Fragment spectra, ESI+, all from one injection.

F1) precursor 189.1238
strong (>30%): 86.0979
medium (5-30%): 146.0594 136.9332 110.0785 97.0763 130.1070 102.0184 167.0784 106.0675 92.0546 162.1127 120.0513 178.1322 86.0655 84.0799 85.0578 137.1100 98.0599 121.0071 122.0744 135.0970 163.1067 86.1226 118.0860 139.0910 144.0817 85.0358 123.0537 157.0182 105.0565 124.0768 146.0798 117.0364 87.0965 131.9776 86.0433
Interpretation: Ion formula probably C8H17N2O3+. Retention 0.4 min.

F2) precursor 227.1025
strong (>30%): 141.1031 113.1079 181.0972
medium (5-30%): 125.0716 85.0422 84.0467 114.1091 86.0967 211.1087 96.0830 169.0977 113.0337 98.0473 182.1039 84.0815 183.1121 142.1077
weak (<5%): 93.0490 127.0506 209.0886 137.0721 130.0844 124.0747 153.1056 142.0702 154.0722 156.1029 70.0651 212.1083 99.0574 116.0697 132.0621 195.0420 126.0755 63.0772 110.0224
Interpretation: [M+H]+ of C10H14N2O4; a weak lead is Cyclo(Pro-Glu), O=C(O)CCC1NC(=O)C2CCCN2C1=O or something close to it. Retention 0.7 min.
Fragment ions: 84.0815 = C5H10N+ | 86.0967 = C5H12N+ | 96.0830 = C6H10N+ | 113.0337 = C4H5N2O2+ | 113.1079 = C6H13N2+ | 125.0716 = C6H9N2O+ | 127.0506 = C5H7N2O2+ | 137.0721 = C7H9N2O+ | 141.1031 = C7H13N2O+ | 169.0977 = C8H13N2O2+ | 181.0972 = C9H13N2O2+ | 183.1121 = C9H15N2O2+
Ranked candidates for C10H14N2O4 [M+H]+: Cyclo(Pro-Glu), O=C(O)CCC1NC(=O)C2CCCN2C1=O 30% | other 70%

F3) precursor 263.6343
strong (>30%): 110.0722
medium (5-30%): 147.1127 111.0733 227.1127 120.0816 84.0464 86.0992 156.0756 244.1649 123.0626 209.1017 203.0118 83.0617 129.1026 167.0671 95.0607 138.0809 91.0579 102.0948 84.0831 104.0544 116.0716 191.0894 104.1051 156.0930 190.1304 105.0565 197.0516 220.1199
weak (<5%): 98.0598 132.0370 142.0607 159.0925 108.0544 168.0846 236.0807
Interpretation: No annotation. Retention 0.8 min.

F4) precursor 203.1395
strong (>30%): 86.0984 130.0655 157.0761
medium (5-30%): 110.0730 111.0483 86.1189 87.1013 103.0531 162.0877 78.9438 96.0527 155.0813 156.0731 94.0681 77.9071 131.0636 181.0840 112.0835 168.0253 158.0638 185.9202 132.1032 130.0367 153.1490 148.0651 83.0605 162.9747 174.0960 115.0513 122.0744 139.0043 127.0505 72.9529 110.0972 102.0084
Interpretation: Ion C9H19N2O3+, likely [M+H]+ of C9H18N2O3; structure open. A better scan would help confirm this. Retention 0.4 min.
Fragment ions: 83.0605 = C4H7N2+ | 86.0984 = C5H12N+ | 103.0531 = C8H7+ | 110.0972 = C7H12N+ | 115.0513 = C4H7N2O2+ | 132.1032 = C6H14NO2+ | 155.0813 = C7H11N2O2+
Ranked candidates for C9H18N2O3 [M+H]+: H-Beta-Ala-Leu-OH, CC(C)CC(NC(=O)CCN)C(=O)O 5% | Ala-Leu, CC(C)CC(NC(=O)C(C)N)C(=O)O 4% | Leu-ala, CC(C)CC(N)C(=O)NC(C)C(=O)O 4% | other 87%

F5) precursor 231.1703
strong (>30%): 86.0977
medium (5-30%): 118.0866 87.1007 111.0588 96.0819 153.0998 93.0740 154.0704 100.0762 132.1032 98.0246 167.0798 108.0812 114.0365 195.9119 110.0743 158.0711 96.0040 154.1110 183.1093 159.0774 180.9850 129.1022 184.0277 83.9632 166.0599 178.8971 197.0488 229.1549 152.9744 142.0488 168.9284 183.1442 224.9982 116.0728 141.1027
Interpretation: Ion C11H23N2O3+, likely [M+H]+ of C11H22N2O3; structure open. Retention 0.5 min.
Fragment ions: 86.0977 = C5H12N+ | 96.0819 = C6H10N+ | 98.0246 = C4H4NO2+ | 100.0762 = C5H10NO+ | 108.0812 = C7H10N+ | 116.0728 = C5H10NO2+ | 118.0866 = C5H12NO2+ | 129.1022 = C6H13N2O+ | 132.1032 = C6H14NO2+ | 141.1027 = C7H13N2O+ | 159.0774 = C6H11N2O3+

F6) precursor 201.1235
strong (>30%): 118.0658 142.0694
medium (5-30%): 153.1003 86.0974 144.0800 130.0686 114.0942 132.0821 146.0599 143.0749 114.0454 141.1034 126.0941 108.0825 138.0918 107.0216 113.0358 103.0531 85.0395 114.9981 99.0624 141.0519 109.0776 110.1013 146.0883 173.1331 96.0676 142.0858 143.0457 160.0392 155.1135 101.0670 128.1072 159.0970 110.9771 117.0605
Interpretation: Mass differences fit C2H4O2 to 141.1034. Small ions: 109.0776 C6H9N2+, 108.0825 C7H10N+, 86.0974 C5H12N+, 85.0395 C3H5N2O+. Possible markers: 86.0974 (leucine or isoleucine immonium). Retention 0.7 min.

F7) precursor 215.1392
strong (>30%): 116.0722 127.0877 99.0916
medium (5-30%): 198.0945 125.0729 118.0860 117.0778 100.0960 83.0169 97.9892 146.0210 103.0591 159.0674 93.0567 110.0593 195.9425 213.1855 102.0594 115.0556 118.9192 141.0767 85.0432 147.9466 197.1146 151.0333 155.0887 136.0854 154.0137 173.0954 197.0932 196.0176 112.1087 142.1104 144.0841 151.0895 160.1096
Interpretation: Small ions: 125.0729 C6H9N2O+, 118.0860 C5H12NO2+, 116.0722 C5H10NO2+, 99.0916 C5H11N2+. Candidate ion formulas, none certain: C10H19N2O3+ 0.38. Retention 0.5 min.

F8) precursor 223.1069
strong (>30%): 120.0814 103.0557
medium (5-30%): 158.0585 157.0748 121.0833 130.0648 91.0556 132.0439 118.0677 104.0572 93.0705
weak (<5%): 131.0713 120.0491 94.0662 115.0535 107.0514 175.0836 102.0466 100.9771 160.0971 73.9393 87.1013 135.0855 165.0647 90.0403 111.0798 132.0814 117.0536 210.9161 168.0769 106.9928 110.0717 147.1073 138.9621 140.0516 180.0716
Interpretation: Ion C11H15N2O3+, likely [M+H]+ of C11H14N2O3; structure open. Retention 0.7 min.
Fragment ions: 91.0556 = C7H7+ | 93.0705 = C7H9+ | 103.0557 = C8H7+ | 120.0814 = C8H10N+ | 130.0648 = C9H8N+ | 131.0713 = C6H11O3+ | 132.0439 = C8H6NO+ | 157.0748 = C10H9N2+

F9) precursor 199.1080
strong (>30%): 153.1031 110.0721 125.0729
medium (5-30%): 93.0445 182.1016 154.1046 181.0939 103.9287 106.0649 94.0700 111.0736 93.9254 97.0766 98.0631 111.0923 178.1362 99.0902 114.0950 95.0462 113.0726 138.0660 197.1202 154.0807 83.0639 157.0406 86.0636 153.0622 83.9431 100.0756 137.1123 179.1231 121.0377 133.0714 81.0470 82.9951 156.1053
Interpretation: Ion C9H15N2O3+, likely [M+H]+ of C9H14N2O3; structure open. Retention 0.5 min.
Fragment ions: 93.0445 = C5H5N2+ | 97.0766 = C5H9N2+ | 99.0902 = C5H11N2+ | 100.0756 = C5H10NO+ | 106.0649 = C7H8N+ | 111.0923 = C6H11N2+ | 113.0726 = C5H9N2O+ | 125.0729 = C6H9N2O+ | 153.1031 = C8H13N2O+

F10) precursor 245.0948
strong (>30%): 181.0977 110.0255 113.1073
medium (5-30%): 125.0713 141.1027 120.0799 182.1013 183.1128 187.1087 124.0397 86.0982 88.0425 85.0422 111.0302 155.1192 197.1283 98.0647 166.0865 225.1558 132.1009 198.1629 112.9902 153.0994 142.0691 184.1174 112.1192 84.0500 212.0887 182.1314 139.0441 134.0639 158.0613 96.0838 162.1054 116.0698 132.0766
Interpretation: [M+H]+ of C10H16N2O3S; a weak lead is Cyclo(L-Pro-OMet), C[S+]([O-])CCC1NC(=O)C2CCCN2C1=O or something close to it. Likely class: Carboxylic acids and derivatives. A better scan would help confirm this. Retention 0.6 min.
Fragment ions: 86.0982 = C5H12N+ | 110.0255 = C5H4NO2+ | 113.1073 = C6H13N2+ | 116.0698 = C5H10NO2+ | 120.0799 = C8H10N+ | 124.0397 = C6H6NO2+ | 125.0713 = C6H9N2O+ | 132.1009 = C6H14NO2+ | 134.0639 = C5H12NOS+ | 139.0441 = C4H11O3S+ | 141.1027 = C7H13N2O+ | 142.0691 = C7H12NS+ | 155.1192 = C8H15N2O+ | 158.0613 = C10H8NO+ | 166.0865 = C9H12NO2+ | 181.0977 = C9H13N2O2+ | 183.1128 = C9H15N2O2+ | 187.1087 = C8H15N2O3+ | 197.1283 = C10H17N2O2+
Ranked candidates for C10H16N2O3S [M+H]+: Cyclo(L-Pro-OMet), C[S+]([O-])CCC1NC(=O)C2CCCN2C1=O 56% | other 44%

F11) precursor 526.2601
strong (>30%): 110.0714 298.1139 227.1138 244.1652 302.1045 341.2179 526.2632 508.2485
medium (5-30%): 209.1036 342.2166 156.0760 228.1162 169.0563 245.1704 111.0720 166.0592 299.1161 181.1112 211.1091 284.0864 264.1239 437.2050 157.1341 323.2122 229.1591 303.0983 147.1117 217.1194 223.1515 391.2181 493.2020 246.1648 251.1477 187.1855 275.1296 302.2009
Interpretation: [M+H]+ of C22H35N7O8; a weak lead is CC(C)CC(NC(=O)CNC(=O)C(N)CCC(=O)O)C(=O)NC(Cc1cnc[nH]1)C(=O)NC(C)C(=O)O or something close to it. A better scan would help confirm this. Retention 0.8 min.
Fragment ions: 110.0714 = C5H8N3+ | 157.1341 = C8H17N2O+ | 211.1091 = C10H15N2O3+ | 229.1591 = C16H21O+ | 244.1652 = C11H22N3O3+ | 302.2009 = C16H24N5O+ | 303.0983 = C15H15N2O5+ | 391.2181 = C16H31N4O7+ | 437.2050 = C20H29N4O7+ | 508.2485 = C22H34N7O7+ | 526.2632 = C22H36N7O8+ precursor
Ranked candidates for C22H35N7O8 [M+H]+: CC(C)CC(NC(=O)CNC(=O)C(N)CCC(=O)O)C(=O)NC(Cc1cnc[nH]1)C(=O)NC(C)C(=O)O 20% | other 80%

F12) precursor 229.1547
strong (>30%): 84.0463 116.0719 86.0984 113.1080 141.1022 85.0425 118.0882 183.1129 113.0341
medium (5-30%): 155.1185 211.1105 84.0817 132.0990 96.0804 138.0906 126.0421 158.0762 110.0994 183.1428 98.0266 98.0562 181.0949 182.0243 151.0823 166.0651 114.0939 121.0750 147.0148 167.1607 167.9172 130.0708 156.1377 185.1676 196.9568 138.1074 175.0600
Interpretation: Ion formula probably C11H21N2O3+. Retention 0.9 min.
Fragment ions: 84.0463 = C4H6NO+ | 84.0817 = C5H10N+ | 86.0984 = C5H12N+ | 96.0804 = C6H10N+ | 113.0341 = C4H5N2O2+ | 113.1080 = C6H13N2+ | 116.0719 = C5H10NO2+ | 118.0882 = C5H12NO2+ | 121.0750 = C7H9N2+ | 138.0906 = C8H12NO+ | 141.1022 = C7H13N2O+ | 155.1185 = C8H15N2O+ | 156.1377 = C9H18NO+ | 183.1129 = C9H15N2O2+ | 185.1676 = C10H21N2O+

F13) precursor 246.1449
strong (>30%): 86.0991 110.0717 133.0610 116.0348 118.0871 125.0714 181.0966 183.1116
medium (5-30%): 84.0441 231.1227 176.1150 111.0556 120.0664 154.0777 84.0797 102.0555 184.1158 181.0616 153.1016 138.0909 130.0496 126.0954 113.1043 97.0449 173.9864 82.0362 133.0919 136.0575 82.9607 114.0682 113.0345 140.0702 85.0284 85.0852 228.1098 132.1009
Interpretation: Small ions: 118.0871 C5H12NO2+, 102.0555 C4H8NO2+, 84.0797 C5H10N+. Possible markers: 84.0797 (lysine or pipecolate immonium). Retention 0.4 min.

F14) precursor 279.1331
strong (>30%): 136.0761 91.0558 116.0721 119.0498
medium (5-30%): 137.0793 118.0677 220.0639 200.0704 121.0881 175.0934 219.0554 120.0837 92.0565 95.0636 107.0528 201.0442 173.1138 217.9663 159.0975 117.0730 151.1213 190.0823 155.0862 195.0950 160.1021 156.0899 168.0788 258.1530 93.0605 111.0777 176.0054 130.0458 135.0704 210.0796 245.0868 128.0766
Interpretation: Ion formula probably C14H19N2O4+. Retention 0.8 min.
Fragment ions: 91.0558 = C7H7+ | 116.0721 = C5H10NO2+ | 119.0498 = C8H7O+ | 121.0881 = C5H13O3+ | 136.0761 = C8H10NO+ | 155.0862 = C12H11+ | 200.0704 = C12H10NO2+

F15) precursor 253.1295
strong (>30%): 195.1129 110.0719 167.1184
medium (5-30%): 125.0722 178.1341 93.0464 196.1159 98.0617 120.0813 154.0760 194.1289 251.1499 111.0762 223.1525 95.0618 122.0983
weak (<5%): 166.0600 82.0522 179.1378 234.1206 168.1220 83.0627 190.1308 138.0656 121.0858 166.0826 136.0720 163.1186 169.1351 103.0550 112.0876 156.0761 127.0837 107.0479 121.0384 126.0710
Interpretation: Ion C11H17N4O3+, likely [M+H]+ of C11H16N4O3; structure open. Likely class: Carboxylic acids and derivatives. A better scan would help confirm this. Retention 0.5 min.
Fragment ions: 93.0464 = C5H5N2+ | 95.0618 = C5H7N2+ | 98.0617 = C5H8NO+ | 110.0719 = C5H8N3+ | 120.0813 = C8H10N+ | 122.0983 = C8H12N+ | 125.0722 = C6H9N2O+ | 166.0600 = C7H8N3O2+ | 167.1184 = C9H15N2O+ | 178.1341 = C10H16N3+ | 194.1289 = C10H16N3O+ | 195.1129 = C10H15N2O2+
Ranked candidates for C11H16N4O3 [M+H]+: Histidylproline, NC(Cc1c[nH]cn1)C(=O)N1CCCC1C(=O)O 8% | Pro-His, O=C(O)C(Cc1cnc[nH]1)NC(=O)C1CCCN1 3% | other 89%

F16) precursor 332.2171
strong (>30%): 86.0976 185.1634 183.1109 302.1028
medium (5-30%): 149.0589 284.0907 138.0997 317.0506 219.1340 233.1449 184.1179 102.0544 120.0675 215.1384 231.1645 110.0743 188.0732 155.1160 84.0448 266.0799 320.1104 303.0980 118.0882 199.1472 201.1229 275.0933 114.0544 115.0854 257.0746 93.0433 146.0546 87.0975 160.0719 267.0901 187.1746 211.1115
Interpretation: Ion formula probably C15H30N3O5+. This spectrum alone may not be enough to confirm it. Retention 0.8 min.

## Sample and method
Sample origin: Staphylococcus aureus
Acquired on: maxis
Preparation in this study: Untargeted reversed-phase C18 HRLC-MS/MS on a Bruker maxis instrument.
This injection: medium: CA-MHB
Project: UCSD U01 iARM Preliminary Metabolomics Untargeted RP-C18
Keywords: UCSD U01
